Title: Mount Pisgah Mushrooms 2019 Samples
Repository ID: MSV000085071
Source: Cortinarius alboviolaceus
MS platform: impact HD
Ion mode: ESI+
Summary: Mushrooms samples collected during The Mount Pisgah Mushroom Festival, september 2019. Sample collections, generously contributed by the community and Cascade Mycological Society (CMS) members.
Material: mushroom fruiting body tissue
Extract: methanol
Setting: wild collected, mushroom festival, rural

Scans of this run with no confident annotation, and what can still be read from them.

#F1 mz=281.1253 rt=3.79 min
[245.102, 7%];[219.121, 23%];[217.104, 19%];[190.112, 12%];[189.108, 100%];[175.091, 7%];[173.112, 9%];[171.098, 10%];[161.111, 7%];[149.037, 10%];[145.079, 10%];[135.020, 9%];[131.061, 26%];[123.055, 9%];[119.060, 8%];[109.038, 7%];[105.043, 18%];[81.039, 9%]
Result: Fragments with one fitting formula: 119.060 C7H7N2+.

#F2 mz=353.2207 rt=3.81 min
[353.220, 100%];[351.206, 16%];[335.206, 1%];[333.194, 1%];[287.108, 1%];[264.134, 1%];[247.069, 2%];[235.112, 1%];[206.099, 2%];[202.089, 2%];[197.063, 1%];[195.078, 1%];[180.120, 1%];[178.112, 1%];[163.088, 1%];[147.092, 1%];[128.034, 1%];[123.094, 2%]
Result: Best ion formula, uncertain: C20H30N2NaO2+. A better scan would help confirm this.

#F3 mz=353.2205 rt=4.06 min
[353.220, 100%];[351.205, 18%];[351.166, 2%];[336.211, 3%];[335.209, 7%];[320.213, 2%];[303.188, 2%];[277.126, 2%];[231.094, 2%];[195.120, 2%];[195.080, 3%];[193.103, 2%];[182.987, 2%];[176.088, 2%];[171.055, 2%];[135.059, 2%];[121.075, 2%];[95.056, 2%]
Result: Best ion formula, uncertain: C20H30N2NaO2+. A better scan would help confirm this.

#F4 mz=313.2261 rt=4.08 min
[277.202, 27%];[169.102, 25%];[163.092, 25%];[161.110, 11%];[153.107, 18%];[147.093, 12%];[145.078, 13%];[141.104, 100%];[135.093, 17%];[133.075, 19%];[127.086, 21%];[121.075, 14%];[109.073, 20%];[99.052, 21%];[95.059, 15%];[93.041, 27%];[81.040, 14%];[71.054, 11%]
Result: Fragments with one fitting formula: 169.102 C13H13+, 133.075 C8H9N2+, 121.075 C7H9N2+.

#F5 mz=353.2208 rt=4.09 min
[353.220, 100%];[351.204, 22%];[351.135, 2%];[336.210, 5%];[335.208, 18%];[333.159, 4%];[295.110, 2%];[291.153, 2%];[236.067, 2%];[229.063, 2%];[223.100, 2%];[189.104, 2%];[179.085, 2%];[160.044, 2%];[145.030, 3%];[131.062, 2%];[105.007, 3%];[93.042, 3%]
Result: Best ion formula, uncertain: C20H30N2NaO2+. A better scan would help confirm this.

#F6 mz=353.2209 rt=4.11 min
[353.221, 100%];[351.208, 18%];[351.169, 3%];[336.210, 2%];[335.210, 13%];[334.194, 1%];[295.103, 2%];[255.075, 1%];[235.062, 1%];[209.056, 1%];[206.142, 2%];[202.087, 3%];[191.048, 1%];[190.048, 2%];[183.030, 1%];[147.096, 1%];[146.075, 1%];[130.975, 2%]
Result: Best ion formula, uncertain: C20H30N2NaO2+. A better scan would help confirm this.

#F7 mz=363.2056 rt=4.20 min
[363.204, 100%] "C21H28N2NaO2+ (precursor)";[361.273, 8%];[361.244, 5%];[361.187, 4%];[344.250, 7%];[337.196, 6%];[332.179, 4%];[331.178, 50%] "C20H24N2NaO+ (loss of CH4O)";[326.201, 4%];[313.164, 4%];[283.088, 4%];[266.123, 5%];[231.086, 6%];[135.093, 5%];[131.062, 4%];[125.071, 5%] "C6H9N2O+";[109.075, 5%];[95.057, 5%] "C3H8N2Na+"
Result: Best ion formula, uncertain: C21H28N2NaO2+. Another ion of the same compound would help confirm this. (p = 0.77)

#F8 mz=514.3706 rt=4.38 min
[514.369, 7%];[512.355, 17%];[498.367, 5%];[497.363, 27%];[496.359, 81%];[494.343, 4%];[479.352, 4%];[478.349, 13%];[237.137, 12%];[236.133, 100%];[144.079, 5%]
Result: Losses from the precursor: H2O to 496.359, 2 H2O to 478.349.

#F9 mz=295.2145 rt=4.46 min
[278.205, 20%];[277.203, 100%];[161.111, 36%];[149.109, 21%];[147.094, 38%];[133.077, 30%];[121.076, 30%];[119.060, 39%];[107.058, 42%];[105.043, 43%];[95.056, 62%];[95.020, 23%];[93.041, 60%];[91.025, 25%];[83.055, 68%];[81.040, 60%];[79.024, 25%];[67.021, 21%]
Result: Losses from the precursor: H2O to 277.203. Fragments with one fitting formula: 121.076 C7H9N2+, 119.060 C7H7N2+.

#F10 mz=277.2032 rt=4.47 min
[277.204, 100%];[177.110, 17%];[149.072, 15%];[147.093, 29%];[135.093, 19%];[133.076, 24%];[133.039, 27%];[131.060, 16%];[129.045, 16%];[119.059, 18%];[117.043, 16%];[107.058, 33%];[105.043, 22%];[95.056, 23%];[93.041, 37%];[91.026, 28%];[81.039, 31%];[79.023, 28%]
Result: Fragments with one fitting formula: 133.076 C8H9N2+, 131.060 C8H7N2+.

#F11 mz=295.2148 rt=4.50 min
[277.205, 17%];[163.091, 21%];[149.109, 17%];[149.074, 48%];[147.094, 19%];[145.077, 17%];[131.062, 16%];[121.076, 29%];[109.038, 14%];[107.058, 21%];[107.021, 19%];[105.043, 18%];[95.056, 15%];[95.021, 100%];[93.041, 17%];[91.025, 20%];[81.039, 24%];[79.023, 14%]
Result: Fragments with one fitting formula: 121.076 C7H9N2+.

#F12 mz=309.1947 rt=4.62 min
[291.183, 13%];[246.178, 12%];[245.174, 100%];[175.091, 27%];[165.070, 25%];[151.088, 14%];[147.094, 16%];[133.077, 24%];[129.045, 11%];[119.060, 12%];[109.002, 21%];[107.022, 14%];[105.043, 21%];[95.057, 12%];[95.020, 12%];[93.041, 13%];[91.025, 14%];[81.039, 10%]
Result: Losses from the precursor: H2O to 291.183. Fragments with one fitting formula: 129.045 C8H5N2+, 119.060 C7H7N2+.

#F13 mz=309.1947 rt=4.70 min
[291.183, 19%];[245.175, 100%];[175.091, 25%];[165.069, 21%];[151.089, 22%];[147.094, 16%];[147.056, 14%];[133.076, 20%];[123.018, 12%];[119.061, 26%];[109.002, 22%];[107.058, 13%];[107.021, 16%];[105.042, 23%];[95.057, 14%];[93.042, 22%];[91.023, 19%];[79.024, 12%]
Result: Losses from the precursor: H2O to 291.183. Fragments with one fitting formula: 133.076 C8H9N2+, 119.061 C7H7N2+.

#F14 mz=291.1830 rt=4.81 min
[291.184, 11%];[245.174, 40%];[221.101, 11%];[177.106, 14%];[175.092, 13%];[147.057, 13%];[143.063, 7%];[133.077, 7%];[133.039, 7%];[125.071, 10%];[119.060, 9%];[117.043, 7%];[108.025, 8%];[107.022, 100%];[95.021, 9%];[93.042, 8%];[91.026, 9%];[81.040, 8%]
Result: Fragments with one fitting formula: 125.071 C6H9N2O+, 119.060 C7H7N2+.

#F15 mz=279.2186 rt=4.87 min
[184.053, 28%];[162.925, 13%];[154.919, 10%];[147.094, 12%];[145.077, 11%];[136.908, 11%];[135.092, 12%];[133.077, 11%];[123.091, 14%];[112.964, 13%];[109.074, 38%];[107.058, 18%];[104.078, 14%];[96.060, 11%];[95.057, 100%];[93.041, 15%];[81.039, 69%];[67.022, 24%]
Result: Fragments with one fitting formula: 135.092 C8H11N2+.

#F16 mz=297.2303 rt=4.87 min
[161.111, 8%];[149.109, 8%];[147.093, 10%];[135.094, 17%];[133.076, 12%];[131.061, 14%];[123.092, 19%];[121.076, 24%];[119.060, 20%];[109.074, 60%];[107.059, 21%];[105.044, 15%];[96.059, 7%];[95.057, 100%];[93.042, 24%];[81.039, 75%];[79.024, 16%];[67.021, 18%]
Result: Fragments with one fitting formula: 133.076 C8H9N2+, 123.092 C7H11N2+, 121.076 C7H9N2+, 119.060 C7H7N2+, 105.044 C6H5N2+.

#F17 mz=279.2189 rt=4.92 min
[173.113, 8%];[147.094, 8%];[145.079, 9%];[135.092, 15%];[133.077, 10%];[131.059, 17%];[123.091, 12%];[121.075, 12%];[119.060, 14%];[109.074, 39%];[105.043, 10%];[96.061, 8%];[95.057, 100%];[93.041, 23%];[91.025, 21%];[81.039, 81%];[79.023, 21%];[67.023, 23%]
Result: Fragments with one fitting formula: 123.091 C7H11N2+, 121.075 C7H9N2+, 119.060 C7H7N2+.

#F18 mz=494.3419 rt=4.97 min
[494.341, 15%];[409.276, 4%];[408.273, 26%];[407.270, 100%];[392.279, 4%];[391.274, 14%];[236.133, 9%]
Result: Formula candidates: C28H49NO4P+ (82% of fragment height).

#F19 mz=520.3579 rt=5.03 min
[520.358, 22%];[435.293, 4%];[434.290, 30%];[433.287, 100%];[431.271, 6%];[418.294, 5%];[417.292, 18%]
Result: Formula candidates: C29H50N3O3S+ (72% of fragment height).

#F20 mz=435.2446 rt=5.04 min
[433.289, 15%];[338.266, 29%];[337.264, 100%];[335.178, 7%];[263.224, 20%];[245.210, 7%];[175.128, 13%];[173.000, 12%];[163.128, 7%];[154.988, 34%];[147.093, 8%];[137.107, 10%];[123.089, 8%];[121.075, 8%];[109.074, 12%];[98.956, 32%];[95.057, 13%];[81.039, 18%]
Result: Fragments with one fitting formula: 137.107 C8H13N2+, 121.075 C7H9N2+.

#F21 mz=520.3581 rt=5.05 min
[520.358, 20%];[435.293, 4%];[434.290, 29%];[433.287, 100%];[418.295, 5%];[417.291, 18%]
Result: Formula candidates: C29H50N3O3S+ (73% of fragment height).

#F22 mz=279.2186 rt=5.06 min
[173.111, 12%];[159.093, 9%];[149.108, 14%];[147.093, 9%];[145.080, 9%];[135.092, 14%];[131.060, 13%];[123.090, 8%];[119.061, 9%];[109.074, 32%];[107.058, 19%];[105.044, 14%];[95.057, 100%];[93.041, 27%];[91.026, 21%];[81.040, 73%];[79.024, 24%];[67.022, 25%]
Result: Fragments with one fitting formula: 135.092 C8H11N2+, 119.061 C7H7N2+, 105.044 C6H5N2+.

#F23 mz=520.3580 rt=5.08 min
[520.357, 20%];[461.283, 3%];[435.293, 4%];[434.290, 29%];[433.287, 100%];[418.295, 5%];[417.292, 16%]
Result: Formula candidates: C29H50N3O3S+ (72% of fragment height).

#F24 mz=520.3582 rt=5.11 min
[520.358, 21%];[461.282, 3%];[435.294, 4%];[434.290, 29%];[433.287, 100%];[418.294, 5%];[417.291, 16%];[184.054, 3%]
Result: Formula candidates: C29H50N3O3S+ (69% of fragment height).

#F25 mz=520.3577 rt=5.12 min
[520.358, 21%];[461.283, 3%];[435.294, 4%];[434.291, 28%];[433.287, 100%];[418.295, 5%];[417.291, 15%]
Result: Formula candidates: C29H50N3O3S+ (73% of fragment height).
